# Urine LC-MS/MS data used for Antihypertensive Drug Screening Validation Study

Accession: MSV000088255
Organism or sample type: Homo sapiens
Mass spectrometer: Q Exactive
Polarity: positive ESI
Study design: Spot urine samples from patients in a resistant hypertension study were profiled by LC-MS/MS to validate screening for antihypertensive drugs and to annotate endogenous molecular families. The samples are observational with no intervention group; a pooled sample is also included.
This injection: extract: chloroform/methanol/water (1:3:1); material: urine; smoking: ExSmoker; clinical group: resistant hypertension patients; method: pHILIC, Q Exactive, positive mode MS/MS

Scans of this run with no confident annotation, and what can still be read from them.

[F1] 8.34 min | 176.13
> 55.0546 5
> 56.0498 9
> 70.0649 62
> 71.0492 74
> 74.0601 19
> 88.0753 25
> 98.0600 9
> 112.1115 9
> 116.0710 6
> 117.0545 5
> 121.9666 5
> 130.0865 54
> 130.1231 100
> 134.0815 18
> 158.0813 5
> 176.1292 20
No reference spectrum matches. Formula: undetermined. Fragments with one fitting formula: 134.0815 C5H12NO3+, 130.1231 C7H16NO+, 130.0865 C6H12NO2+, 117.0545 C5H9O3+, 116.0710 C5H10NO2+, 74.0601 C3H8NO+, 71.0492 C4H7O+, 56.0498 C3H6N+, 55.0546 C4H7+.

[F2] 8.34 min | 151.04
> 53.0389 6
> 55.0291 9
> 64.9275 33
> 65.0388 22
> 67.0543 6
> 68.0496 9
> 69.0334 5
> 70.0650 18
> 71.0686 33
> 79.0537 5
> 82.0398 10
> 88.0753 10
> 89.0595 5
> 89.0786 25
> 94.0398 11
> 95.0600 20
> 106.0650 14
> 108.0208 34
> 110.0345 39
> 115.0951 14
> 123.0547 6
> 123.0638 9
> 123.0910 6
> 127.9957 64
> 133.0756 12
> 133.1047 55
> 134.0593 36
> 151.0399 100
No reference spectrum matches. Formula: undetermined. Fragments with one fitting formula: 89.0595 C4H9O2+, 88.0753 C4H10NO+, 79.0537 C6H7+, 69.0334 C4H5O+, 65.0388 C5H5+, 55.0291 C2H3N2+, 53.0389 C4H5+.

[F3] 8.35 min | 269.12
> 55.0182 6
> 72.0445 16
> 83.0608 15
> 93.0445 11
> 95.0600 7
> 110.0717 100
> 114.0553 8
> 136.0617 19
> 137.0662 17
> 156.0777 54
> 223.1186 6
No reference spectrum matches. Formula: undetermined. Fragments with one fitting formula: 110.0717 C5H8N3+, 95.0600 C5H7N2+, 55.0182 C3H3O+. Often a marker: 110.0717 (histidine immonium); isomers are possible.
